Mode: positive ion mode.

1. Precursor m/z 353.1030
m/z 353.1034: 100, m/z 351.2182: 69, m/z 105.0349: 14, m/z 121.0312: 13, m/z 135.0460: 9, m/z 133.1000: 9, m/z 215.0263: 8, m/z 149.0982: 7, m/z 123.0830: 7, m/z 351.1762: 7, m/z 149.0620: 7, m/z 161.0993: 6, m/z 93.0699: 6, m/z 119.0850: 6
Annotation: Ion formula probably C18H18NaO6+. This ion alone may not settle the call. tR 309 s.

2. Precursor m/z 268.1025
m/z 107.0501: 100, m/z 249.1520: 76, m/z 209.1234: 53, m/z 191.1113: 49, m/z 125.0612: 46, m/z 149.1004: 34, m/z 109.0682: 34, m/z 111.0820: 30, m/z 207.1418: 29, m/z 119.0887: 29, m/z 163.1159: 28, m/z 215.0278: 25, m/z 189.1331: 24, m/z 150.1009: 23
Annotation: No annotation. tR 218 s.

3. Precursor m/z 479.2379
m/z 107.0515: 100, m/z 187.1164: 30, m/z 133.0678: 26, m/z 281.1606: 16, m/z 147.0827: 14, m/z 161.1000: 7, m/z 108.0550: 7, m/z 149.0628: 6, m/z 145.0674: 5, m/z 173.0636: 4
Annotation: Tentative formulas, best first: C28H35N2O3S+ (100% of fragment height). tR 218 s.

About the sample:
Organism or sample type: Homo sapiens
Instrument: maXis
Preparation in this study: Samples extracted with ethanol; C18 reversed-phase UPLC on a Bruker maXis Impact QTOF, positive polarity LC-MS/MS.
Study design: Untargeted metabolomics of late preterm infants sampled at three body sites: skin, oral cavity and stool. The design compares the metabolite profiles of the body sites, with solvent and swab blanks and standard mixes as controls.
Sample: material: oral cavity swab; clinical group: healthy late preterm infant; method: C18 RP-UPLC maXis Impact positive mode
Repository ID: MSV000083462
